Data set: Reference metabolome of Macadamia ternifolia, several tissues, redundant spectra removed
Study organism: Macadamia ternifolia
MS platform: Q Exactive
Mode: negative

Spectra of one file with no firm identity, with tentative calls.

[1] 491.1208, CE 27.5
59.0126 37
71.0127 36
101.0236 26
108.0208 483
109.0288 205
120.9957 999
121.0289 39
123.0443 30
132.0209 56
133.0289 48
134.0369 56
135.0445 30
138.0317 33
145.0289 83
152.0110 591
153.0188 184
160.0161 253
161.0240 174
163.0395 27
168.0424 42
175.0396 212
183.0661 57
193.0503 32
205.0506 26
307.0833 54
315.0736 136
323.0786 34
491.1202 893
Low-mass fragments fit 108.0208 C4H2N3O-. Formula candidates: C16H23N6O10S- (score 0.29, explains 97%). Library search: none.

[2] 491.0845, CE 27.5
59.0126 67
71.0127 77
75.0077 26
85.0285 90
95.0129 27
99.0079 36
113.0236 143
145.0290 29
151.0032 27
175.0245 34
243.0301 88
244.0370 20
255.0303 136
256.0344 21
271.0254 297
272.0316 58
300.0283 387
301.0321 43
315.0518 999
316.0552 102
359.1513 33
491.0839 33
Losses from the precursor: C6H8O6 to 315.0518. Formula: undetermined. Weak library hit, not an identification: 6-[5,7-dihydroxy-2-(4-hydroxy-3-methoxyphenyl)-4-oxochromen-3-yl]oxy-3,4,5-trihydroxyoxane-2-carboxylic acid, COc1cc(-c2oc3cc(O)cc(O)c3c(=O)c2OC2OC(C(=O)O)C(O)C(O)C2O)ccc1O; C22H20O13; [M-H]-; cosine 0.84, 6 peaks.

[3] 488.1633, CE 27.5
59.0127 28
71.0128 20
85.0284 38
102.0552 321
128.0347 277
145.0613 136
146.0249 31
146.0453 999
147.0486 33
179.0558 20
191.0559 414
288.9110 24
Formula: undetermined. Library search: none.

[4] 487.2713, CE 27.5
57.0335 34
69.8803 21
81.0334 24
109.0287 19
123.0445 14
124.0159 356
125.0239 245 C6H5O3-
137.0241 38 C7H5O3-
139.0395 670 C7H7O3-
140.0431 26
152.0108 24
179.0343 24
261.2233 14
285.2233 17
287.2032 14
303.2341 32 C20H31O2- (C8H8O5 lost)
305.2126 17
329.2136 63 C21H29O3- (C7H10O4 lost)
345.2442 16
347.2241 95 C21H31O4- (C7H8O3 lost)
401.2712 15
443.2796 25
487.2714 999 precursor
Tentative composition C28H39O7-. Confidence 0.55.

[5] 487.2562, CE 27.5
59.0127 51
71.0127 83
73.0285 55
101.0235 103
125.0237 62
125.0965 61 C8H13O-
127.0758 65 C7H11O2-
153.0916 99 C9H13O2-
163.1125 47 C11H15O-
171.1026 107 C9H15O3-
185.1181 167 C10H17O3-
197.1185 94 C11H17O3-
209.1184 462 C12H17O3-
245.1909 55 C17H25O-
289.1820 95 C18H25O3- (C6H14O7 lost)
291.1975 181 C18H27O3- (C6H12O7 lost)
307.1924 576 C18H27O4- (C6H12O6 lost)
308.1954 66
309.2083 137 C18H29O4- (C6H10O6 lost)
313.1815 45
325.2029 999 C18H29O5- (C6H10O5 lost)
326.2063 110
331.1925 209
349.2032 72 C20H29O5- (C4H10O5 lost)
367.2140 60 C20H31O6- (C4H8O4 lost)
397.2244 112 C21H33O7- (C3H6O3 lost)
427.2346 209 C22H35O8- (C2H4O2 lost)
487.2551 64 precursor
Tentative composition C24H39O10-. Confidence 0.55.

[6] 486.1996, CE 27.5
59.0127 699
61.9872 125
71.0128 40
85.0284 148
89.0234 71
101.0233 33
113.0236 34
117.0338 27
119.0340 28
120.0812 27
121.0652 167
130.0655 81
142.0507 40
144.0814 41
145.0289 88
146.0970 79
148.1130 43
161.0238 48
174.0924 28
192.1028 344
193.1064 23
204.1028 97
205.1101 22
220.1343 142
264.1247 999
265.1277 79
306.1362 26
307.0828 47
Formula: undetermined. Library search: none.

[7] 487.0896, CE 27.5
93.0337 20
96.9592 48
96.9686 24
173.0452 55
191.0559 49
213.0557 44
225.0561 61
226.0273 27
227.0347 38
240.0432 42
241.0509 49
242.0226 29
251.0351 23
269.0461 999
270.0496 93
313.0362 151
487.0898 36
Formula candidates: C24H15N4O8- (score 0.20, explains 87%). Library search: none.

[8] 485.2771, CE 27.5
85.0284 97
87.0077 21
93.0336 48
127.0393 24
191.0559 999 C7H11O6-
192.0593 43
293.2133 67 C18H29O3- (C7H12O6 lost)
311.2236 363 C18H31O4- (C7H10O5 lost)
312.2271 38
485.2768 32 precursor
Likely formula C25H42O9 ([M-H]-, ion C25H41O9-). Confidence 0.90.

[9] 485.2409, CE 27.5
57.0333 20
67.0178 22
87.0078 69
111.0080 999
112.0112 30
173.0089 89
Formula candidates: C25H33N4O6- (score 0.24, explains 91%). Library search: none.

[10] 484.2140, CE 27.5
58.0286 43
59.0127 72
61.9872 999
71.0127 51
74.0236 109
86.0238 43
87.0552 25
99.0555 93
101.0236 48
128.0347 265 C5H6NO3-
135.0554 30
143.0456 369 C5H7N2O3-
146.0453 39
152.9952 32
153.0662 27
160.0069 96 C5H6NO3S-
177.0338 39
179.0459 84 C8H7N2O3-
210.0882 74 C9H12N3O3-
254.0787 110 C10H12N3O5-
263.1295 40 C15H19O4-
272.0895 202 C10H14N3O6-
288.0665 63 C10H14N3O5S- (C12H20O2 lost)
306.0773 505 C10H16N3O6S- (C12H18O lost)
307.0798 40
423.2258 26
424.2283 134
484.2128 28 precursor
Tentative composition C22H34N3O7S-. Class: Carboxylic acids and derivatives. Confidence 0.77.

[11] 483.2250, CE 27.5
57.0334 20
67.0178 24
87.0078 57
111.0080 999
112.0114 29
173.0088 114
Formula candidates: C25H31N4O6- (score 0.21, explains 88%). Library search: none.

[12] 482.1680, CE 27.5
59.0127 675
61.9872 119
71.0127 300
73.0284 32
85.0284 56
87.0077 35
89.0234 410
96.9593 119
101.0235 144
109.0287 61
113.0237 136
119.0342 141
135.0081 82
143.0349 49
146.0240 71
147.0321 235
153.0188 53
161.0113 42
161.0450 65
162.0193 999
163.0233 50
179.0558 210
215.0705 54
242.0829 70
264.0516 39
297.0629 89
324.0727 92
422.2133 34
Formula: undetermined. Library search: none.

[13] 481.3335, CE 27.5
81.0334 9
91.0545 8
93.0338 9
117.0340 19 C8H5O-
122.0366 94 C7H6O2-•
135.0444 182
136.0502 10
137.0237 8
145.0290 69 C9H5O2-
149.0605 30 C9H9O2-
163.0762 13 C10H11O2-
191.1076 9 C12H15O2-
245.0437 10
253.2185 8 C16H29O2-
289.2175 13 C19H29O2- (C12H16O2 lost)
335.2606 17 C21H35O3- (C10H10O lost)
355.2669 8
369.2777 8
395.3346 12
411.3262 9
412.2652 14
413.2708 49 C26H37O4- (C5H8 lost)
414.2744 10
425.2723 14
437.3441 32 C30H45O2- (CO2 lost)
439.3244 61 C29H43O3- (C2H2O lost)
440.3270 10
481.3347 999 precursor
Tentative composition C31H45O4-. Confidence 0.64.
Chance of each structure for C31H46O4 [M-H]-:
Oc1cc(O)cc(CCCCCCCCC=CCCCCCCCCCc2cc(O)cc(O)c2)c1 (in silico), p=0.11
COc1cc(O)cc(CCCCCCCC=CCCCCCCCc2cc(OC)cc(OC)c2)c1, p=0.03
other, p=0.86

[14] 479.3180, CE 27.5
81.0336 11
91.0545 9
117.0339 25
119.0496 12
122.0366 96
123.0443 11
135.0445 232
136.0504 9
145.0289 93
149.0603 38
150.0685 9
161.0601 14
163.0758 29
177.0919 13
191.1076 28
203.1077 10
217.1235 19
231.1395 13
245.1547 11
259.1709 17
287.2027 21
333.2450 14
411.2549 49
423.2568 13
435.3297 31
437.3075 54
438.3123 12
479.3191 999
Losses from the precursor: C2H2O to 437.3075, CO2 to 435.3297, C5H8 to 411.2549. Low-mass fragments fit 122.0366 C5H4N3O-. Formula candidates: C24H43N6O2S- (score 0.11, explains 97%). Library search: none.

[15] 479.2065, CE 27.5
59.0127 36
78.9579 562
96.9687 62
152.9953 999 C3H6O5P-
171.0060 50 C3H8O6P-
479.2064 229 precursor
Likely formula C21H37O10P ([M-H]-, ion C21H36O10P-). Confidence 0.71.

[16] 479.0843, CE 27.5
59.0127 93
71.0128 41
89.0236 28
171.0442 43
183.0450 29
191.0563 41 C7H11O6-
199.0402 69 C12H7O3-
226.0275 52
227.0350 514 C13H7O4-
228.0390 32
253.0148 32
255.0303 999
256.0340 100
270.0180 61
299.0208 27
341.0303 23
345.1456 21
461.0736 128 C21H17O12- (H2O lost)
479.0815 84 precursor
Tentative composition C21H19O13-. Confidence 0.56.

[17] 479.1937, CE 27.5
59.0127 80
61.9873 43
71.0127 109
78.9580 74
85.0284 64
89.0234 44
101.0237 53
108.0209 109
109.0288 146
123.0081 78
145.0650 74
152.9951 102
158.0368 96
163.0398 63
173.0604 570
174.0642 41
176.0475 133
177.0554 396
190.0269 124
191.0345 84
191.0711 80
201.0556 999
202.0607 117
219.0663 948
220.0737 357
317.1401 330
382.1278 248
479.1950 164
Losses from the precursor: C6H10O5 to 317.1401. Low-mass fragments fit 108.0209 C4H2N3O-. Formula candidates: C25H27N4O6- (score 0.29, explains 100%). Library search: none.

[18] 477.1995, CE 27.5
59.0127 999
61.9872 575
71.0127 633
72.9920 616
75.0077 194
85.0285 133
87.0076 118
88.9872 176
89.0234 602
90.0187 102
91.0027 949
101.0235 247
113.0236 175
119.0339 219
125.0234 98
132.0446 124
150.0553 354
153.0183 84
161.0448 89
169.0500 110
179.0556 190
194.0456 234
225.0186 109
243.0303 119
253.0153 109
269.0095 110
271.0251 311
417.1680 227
Composition C21H33O12-; not identified further.

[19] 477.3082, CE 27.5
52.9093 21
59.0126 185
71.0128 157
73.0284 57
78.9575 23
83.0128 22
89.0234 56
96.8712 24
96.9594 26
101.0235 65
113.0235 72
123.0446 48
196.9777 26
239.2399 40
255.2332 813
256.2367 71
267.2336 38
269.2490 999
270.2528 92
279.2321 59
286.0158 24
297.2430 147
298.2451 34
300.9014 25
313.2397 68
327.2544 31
Formula candidates: C25H41N4O5- (score 0.16, explains 80%). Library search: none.
